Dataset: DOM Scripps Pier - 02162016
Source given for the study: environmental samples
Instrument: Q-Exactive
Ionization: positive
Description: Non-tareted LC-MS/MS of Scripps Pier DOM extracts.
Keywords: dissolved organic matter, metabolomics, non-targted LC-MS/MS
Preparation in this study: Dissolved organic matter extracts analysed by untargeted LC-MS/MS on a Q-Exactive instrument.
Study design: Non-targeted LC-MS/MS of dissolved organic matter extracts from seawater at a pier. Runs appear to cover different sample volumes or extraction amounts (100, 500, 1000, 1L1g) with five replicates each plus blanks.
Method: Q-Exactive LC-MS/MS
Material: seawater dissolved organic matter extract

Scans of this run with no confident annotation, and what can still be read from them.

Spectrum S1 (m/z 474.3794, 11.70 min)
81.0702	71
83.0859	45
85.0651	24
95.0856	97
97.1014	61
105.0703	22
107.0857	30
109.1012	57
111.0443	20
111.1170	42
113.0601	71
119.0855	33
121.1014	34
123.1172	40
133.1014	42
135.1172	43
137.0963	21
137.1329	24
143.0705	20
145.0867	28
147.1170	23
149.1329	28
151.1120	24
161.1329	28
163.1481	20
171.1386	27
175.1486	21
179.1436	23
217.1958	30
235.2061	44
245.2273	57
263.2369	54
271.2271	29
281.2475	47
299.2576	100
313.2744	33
Likely formula C26H48O6 ([M+NH4]+, ion C26H52NO6+). This scan alone may not settle the call. (p = 0.91).
Peaks: 313.2744 C19H37O3+ | 299.2576 C18H35O3+ | 281.2475 C18H33O2+ | 271.2271 C16H31O3+ | 245.2273 C18H29+ | 235.2061 C16H27O+ | 217.1958 C16H25+ | 179.1436 C12H19O+ | 175.1486 C13H19+ | 171.1386 C10H19O2+ | 163.1481 C12H19+ | 161.1329 C12H17+ | 151.1120 C10H15O+ | 149.1329 C11H17+ | 147.1170 C11H15+ | 145.0867 C7H13O3+ | 143.0705 C7H11O3+ | 137.1329 C10H17+ | 137.0963 C9H13O+ | 135.1172 C10H15+ | 133.1014 C10H13+ | 123.1172 C9H15+ | 121.1014 C9H13+ | 119.0855 C9H11+ | 113.0601 C6H9O2+ | 111.1170 C8H15+ | 111.0443 C6H7O2+ | 109.1012 C8H13+ | 107.0857 C8H11+ | 105.0703 C8H9+ | 97.1014 C7H13+ | 95.0856 C7H11+ | 85.0651 C5H9O+ | 83.0859 C6H11+ | 81.0702 C6H9+

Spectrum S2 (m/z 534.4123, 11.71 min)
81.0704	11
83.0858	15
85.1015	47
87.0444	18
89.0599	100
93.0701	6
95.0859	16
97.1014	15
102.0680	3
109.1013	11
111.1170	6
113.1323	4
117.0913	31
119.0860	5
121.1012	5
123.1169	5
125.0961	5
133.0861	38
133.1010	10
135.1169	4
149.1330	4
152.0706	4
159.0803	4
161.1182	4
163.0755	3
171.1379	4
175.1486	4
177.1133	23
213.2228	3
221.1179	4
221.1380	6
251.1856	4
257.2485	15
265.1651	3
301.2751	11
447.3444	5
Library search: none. Formula: undetermined. Fragments with one fitting formula: 133.1010 C10H13+, 133.0861 C6H13O3+, 125.0961 C8H13O+, 123.1169 C9H15+, 119.0860 C9H11+, 117.0913 C6H13O2+, 111.1170 C8H15+, 109.1013 C8H13+, 97.1014 C7H13+, 95.0859 C7H11+, 93.0701 C7H9+, 89.0599 C4H9O2+, 87.0444 C4H7O2+, 85.1015 C6H13+, 83.0858 C6H11+, 81.0704 C6H9+. Possible markers: 133.0861 (polyethylene glycol unit), 89.0599 (polyethylene glycol unit).

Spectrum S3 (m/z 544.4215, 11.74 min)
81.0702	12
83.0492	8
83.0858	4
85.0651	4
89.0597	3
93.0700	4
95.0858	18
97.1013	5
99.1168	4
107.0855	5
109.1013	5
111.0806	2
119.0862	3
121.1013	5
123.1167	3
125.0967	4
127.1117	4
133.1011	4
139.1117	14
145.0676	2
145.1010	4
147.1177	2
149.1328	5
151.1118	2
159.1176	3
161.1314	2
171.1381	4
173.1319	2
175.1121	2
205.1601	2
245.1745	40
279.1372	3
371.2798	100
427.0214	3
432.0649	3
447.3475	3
Ion formula probably C30H58NO7+. (p = 0.81).
Peaks: 371.2798 C21H39O5+ | 245.1745 C13H25O4+ | 149.1328 C11H17+ | 145.1010 C11H13+ | 139.1117 C9H15O+ | 133.1011 C10H13+ | 121.1013 C9H13+ | 109.1013 C8H13+ | 107.0855 C8H11+ | 97.1013 C7H13+ | 95.0858 C7H11+ | 93.0700 C7H9+ | 83.0858 C6H11+ | 83.0492 C5H7O+ | 81.0702 C6H9+

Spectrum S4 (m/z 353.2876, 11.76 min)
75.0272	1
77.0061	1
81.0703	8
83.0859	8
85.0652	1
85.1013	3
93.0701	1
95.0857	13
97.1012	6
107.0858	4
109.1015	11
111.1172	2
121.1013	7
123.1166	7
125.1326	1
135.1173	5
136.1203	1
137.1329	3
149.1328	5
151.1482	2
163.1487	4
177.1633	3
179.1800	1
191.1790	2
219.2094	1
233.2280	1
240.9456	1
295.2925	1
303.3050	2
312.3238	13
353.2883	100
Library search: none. Formula: undetermined. Fragments with one fitting formula: 163.1487 C12H19+, 151.1482 C11H19+, 149.1328 C11H17+, 137.1329 C10H17+, 135.1173 C10H15+, 125.1326 C9H17+, 123.1166 C9H15+, 121.1013 C9H13+, 111.1172 C8H15+, 109.1015 C8H13+, 107.0858 C8H11+, 97.1012 C7H13+, 95.0857 C7H11+, 93.0701 C7H9+, 85.1013 C6H13+, 85.0652 C5H9O+, 83.0859 C6H11+, 81.0703 C6H9+.

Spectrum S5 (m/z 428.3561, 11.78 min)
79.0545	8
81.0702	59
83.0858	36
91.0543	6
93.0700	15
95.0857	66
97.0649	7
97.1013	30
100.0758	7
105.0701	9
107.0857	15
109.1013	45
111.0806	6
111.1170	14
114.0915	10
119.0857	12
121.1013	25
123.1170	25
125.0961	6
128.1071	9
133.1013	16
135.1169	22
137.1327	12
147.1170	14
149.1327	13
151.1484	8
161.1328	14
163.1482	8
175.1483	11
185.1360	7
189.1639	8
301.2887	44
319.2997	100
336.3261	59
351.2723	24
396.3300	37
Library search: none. Formula candidates: C25H50NO2S+ 0.90. If right, neutral C25H49NO2S, [M+H]+. If C25H50NO2S+: fragments: 396.3300 C24H46NOS+, 351.2723 C22H39OS+, 336.3261 C22H42NO+, 319.2997 C22H39O+, 301.2887 C22H37+, 189.1639 C14H21+, 185.1360 C11H21S+, 175.1483 C13H19+, 163.1482 C12H19+, 161.1328 C12H17+, 151.1484 C11H19+, 149.1327 C11H17+, 147.1170 C11H15+, 137.1327 C10H17+, 135.1169 C10H15+, 133.1013 C10H13+, 128.1071 C7H14NO+, 125.0961 C8H13O+, 123.1170 C9H15+, 121.1013 C9H13+, 119.0857 C9H11+, 114.0915 C6H12NO+, 111.1170 C8H15+, 111.0806 C7H11O+, 109.1013 C8H13+, 107.0857 C8H11+, 105.0701 C8H9+, 100.0758 C5H10NO+, 97.1013 C7H13+, 97.0649 C6H9O+, 95.0857 C7H11+, 93.0700 C7H9+, 91.0543 C7H7+, 83.0858 C6H11+, 81.0702 C6H9+, 79.0545 C6H7+. Losses from the precursor: CH4O to 396.3300.

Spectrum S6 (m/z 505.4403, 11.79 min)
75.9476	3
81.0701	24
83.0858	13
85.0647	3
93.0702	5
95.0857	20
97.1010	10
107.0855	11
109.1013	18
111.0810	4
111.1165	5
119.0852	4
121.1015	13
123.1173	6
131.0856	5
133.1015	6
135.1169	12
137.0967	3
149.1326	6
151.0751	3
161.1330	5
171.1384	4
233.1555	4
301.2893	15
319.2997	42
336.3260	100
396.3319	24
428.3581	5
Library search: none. Formula: undetermined. Fragments with one fitting formula: 149.1326 C11H17+, 135.1169 C10H15+, 133.1015 C10H13+, 123.1173 C9H15+, 121.1015 C9H13+, 111.1165 C8H15+, 109.1013 C8H13+, 107.0855 C8H11+, 97.1010 C7H13+, 95.0857 C7H11+, 83.0858 C6H11+, 81.0701 C6H9+.

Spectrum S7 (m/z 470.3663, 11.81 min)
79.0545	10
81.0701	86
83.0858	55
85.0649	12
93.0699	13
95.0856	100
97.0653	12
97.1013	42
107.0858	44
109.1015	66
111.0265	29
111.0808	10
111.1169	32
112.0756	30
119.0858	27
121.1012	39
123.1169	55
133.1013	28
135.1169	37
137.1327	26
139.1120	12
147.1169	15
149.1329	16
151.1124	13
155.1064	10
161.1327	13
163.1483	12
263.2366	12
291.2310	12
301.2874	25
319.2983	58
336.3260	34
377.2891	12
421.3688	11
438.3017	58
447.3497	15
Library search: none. Formula candidates: C27H52NO3S+ 0.76. If right, neutral C27H51NO3S, [M+H]+. If C27H52NO3S+: fragment formulas: 421.3688 C27H49O3+, 377.2891 C24H41OS+, 336.3260 C22H42NO+, 263.2366 C18H31O+, 163.1483 C12H19+, 161.1327 C12H17+, 155.1064 C9H15O2+, 151.1124 C10H15O+, 149.1329 C11H17+, 147.1169 C11H15+, 139.1120 C9H15O+, 137.1327 C10H17+, 135.1169 C10H15+, 133.1013 C10H13+, 123.1169 C9H15+, 121.1012 C9H13+, 119.0858 C9H11+, 112.0756 C6H10NO+, 111.1169 C8H15+, 111.0808 C7H11O+, 111.0265 C6H7S+, 109.1015 C8H13+, 107.0858 C8H11+, 97.1013 C7H13+, 97.0653 C6H9O+, 95.0856 C7H11+, 93.0699 C7H9+, 85.0649 C5H9O+, 83.0858 C6H11+, 81.0701 C6H9+, 79.0545 C6H7+.

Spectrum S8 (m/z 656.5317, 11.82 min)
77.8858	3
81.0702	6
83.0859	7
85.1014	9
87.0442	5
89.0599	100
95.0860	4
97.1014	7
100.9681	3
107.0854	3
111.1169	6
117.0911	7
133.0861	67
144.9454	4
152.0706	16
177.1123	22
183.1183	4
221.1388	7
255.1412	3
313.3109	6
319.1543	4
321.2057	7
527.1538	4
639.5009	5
[M+NH4]+ of C34H70O10; a weak lead is CCCCCCCCCCCCCCCCOCCOCCOCCOCCOCCOCCOCCOCCOCCO or something close to it. (p = 0.65).
Ranked candidates for C34H70O10 [M+NH4]+: CCCCCCCCCCCCCCCCOCCOCCOCCOCCOCCOCCOCCOCCOCCO: 0.65 | not listed: 0.35
Peaks: 321.2057 C19H29O4+ | 313.3109 C20H41O2+ | 152.0706 C8H10NO2+ | 117.0911 C6H13O2+ | 111.1169 C8H15+ | 97.1014 C7H13+ | 87.0442 C4H7O2+ | 85.1014 C6H13+ | 83.0859 C6H11+ | 81.0702 C6H9+

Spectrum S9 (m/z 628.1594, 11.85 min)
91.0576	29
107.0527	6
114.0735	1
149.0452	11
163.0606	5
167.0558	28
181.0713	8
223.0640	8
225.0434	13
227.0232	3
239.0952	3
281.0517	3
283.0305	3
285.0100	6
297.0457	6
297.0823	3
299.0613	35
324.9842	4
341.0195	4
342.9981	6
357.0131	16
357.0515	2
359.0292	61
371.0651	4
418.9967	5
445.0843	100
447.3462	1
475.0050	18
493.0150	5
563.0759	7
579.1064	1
Likely siloxane background ion. (p = 0.95)

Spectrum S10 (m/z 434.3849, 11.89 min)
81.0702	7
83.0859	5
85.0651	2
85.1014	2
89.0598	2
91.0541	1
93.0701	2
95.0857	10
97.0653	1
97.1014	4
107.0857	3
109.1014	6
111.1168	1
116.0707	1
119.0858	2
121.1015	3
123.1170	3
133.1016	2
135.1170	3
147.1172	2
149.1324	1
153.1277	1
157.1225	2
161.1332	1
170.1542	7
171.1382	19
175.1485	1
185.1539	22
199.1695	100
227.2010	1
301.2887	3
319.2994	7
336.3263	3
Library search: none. Formula candidates: C24H52NO5+ 0.63. If right, neutral C24H48O5, [M+NH4]+. If C24H52NO5+: fragment formulas: 319.2994 C22H39O+, 199.1695 C12H23O2+, 185.1539 C11H21O2+, 171.1382 C10H19O2+, 170.1542 C10H20NO+, 109.1014 C8H13+, 95.0857 C7H11+, 83.0859 C6H11+, 81.0702 C6H9+.

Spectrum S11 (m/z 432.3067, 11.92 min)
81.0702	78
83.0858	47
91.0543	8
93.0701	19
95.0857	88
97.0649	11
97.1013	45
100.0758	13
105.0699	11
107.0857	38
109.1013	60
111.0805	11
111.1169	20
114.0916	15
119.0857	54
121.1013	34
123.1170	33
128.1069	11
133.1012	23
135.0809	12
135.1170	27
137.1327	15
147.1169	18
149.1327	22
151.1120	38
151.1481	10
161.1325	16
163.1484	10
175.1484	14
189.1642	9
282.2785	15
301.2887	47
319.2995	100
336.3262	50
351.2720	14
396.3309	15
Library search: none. Formula candidates: C24H47ClNOS+ 0.41; C21H42N3O6+ 0.23. Losses from the precursor: HCl to 396.3309. Fragments with one fitting formula: 163.1484 C12H19+, 161.1325 C12H17+, 151.1481 C11H19+, 151.1120 C10H15O+, 149.1327 C11H17+, 147.1169 C11H15+, 137.1327 C10H17+, 135.1170 C10H15+, 135.0809 C9H11O+, 133.1012 C10H13+, 128.1069 C7H14NO+, 123.1170 C9H15+, 121.1013 C9H13+, 119.0857 C9H11+, 114.0916 C6H12NO+, 111.1169 C8H15+, 111.0805 C7H11O+, 109.1013 C8H13+, 107.0857 C8H11+, 105.0699 C8H9+, 100.0758 C5H10NO+, 97.1013 C7H13+, 97.0649 C6H9O+, 95.0857 C7H11+, 93.0701 C7H9+, 91.0543 C7H7+, 83.0858 C6H11+, 81.0702 C6H9+.

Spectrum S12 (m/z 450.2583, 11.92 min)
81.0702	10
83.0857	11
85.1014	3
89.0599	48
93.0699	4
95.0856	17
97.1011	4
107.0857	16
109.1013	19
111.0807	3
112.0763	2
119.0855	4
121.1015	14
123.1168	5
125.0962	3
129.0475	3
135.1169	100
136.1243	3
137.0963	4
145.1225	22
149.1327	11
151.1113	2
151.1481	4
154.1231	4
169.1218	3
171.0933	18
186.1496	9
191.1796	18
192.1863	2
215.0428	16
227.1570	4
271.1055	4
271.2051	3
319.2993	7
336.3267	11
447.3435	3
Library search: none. Formula: undetermined. Fragments with one fitting formula: 149.1327 C11H17+, 145.1225 C8H17O2+, 135.1169 C10H15+, 121.1015 C9H13+, 109.1013 C8H13+, 107.0857 C8H11+, 95.0856 C7H11+, 89.0599 C4H9O2+, 83.0857 C6H11+, 81.0702 C6H9+. Possible markers: 89.0599 (polyethylene glycol unit).

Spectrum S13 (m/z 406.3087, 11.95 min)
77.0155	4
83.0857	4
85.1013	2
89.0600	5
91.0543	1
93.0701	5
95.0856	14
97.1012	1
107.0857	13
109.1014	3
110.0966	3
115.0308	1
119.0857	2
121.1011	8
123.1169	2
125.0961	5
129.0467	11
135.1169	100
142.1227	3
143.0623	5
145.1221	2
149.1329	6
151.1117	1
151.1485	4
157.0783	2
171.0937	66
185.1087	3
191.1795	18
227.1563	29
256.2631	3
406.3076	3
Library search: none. Formula candidates: C21H45NO4P+ 0.42. Fragments with one fitting formula: 149.1329 C11H17+, 135.1169 C10H15+, 125.0961 C8H13O+, 121.1011 C9H13+, 107.0857 C8H11+, 95.0856 C7H11+.
